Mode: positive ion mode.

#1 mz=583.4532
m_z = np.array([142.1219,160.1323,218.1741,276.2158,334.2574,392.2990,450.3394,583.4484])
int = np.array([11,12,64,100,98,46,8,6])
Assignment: By mass alone: 160.1323 C8H18NO2+, 142.1219 C8H16NO+. Ranked ion formulas (unconfirmed): C29H63N2O9+ (score 0.13, explains 88%). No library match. Elutes at 391 s.

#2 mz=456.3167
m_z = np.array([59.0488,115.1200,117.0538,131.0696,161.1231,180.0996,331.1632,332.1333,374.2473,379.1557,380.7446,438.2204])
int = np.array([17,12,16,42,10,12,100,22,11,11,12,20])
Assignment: The ion is C21H46NO9+. This scan alone may not settle the call. Elutes at 392 s.

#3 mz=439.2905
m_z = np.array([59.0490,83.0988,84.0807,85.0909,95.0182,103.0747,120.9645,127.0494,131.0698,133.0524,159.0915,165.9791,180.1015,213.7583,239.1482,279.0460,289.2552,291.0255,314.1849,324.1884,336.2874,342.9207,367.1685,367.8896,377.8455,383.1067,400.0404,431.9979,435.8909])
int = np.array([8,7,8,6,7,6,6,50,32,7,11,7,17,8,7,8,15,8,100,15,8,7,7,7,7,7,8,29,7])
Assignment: The ion is C21H43O9+. This ion alone may not settle the call. Elutes at 395 s.

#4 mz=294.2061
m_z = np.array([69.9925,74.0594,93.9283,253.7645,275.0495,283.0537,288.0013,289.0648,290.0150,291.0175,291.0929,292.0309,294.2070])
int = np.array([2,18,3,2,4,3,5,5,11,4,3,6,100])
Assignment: Best ion formula, uncertain: C17H28NO3+. Elutes at 408 s.

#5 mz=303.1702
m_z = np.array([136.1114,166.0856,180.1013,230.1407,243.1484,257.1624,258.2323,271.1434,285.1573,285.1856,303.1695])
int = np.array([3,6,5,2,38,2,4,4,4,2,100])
ann = ["C9H14N+","C9H12NO2+","C10H14NO2+","","C15H19N2O+ (loss of C2H4O2)","","","C16H19N2O2+ (loss of CH4O)","","","C17H23N2O3+ precursor"]
Assignment: [M+H]+ of C17H22N2O3; a weak lead is CCC1=C(C)C(=O)NC1=Cc1[nH]c(C)c(CCC(=O)O)c1C or something close to it. Confidence 0.51. Elutes at 410 s.
Ranked candidates for C17H22N2O3 [M+H]+: CCC1=C(C)C(=O)NC1=Cc1[nH]c(C)c(CCC(=O)O)c1C: 0.29; CCC1=C(CC)C(=Cc2[nH]cc(CCC(=O)O)c2C)NC1=O: 0.05; CCC1=C(C)C(=O)NC1=Cc1cc(C)c(CCCC(=O)O)[nH]1: 0.04; not listed: 0.62

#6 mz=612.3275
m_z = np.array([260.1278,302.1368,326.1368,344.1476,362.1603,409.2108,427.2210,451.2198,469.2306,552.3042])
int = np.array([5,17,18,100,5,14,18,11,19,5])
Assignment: Ranked ion formulas (unconfirmed): C33H46N3O8+ (score 0.26, explains 81%). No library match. Elutes at 421 s.

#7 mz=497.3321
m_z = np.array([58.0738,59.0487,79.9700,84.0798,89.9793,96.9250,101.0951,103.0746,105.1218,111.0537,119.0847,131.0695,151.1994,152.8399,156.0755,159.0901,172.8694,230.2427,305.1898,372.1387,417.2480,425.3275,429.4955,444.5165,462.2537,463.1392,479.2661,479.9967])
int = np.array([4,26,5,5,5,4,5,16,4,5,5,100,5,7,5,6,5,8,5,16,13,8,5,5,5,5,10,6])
ann = ["","C3H7O+","","","","","C6H13O+","C5H11O2+","","","C9H11+","C6H11O3+","","","","","","","","","","","","","","","",""]
Assignment: Tentatively CCCCCCCOCCOCCOCCOCCOCCOCCOCCOCCC(=O)O (C24H48O10, [M+H]+). This ion alone may not settle the call. Confidence 0.61. Elutes at 431 s.

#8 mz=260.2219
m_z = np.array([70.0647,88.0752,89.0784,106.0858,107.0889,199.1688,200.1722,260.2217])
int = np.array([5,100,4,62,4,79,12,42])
ann = ["C4H8N+","C4H10NO+","","C4H12NO2+ (*N(CCO)CCO)","","C12H23O2+ (loss of C2H7NO)","","C14H30NO3+ precursor"]
Assignment: [M+H]+ of C14H29NO3, probably N,N-bis(2-hydroxyethyl)decanamide, CCCCCCCCCC(=O)N(CCO)CCO. Confidence 0.77. Elutes at 437 s.
Ranked candidates for C14H29NO3 [M+H]+: N,N-bis(2-hydroxyethyl)decanamide, CCCCCCCCCC(=O)N(CCO)CCO: 0.77; not listed: 0.23

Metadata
Source given for the study: environmental samples
Instrument: LTQ Orbitrap Elite
Material: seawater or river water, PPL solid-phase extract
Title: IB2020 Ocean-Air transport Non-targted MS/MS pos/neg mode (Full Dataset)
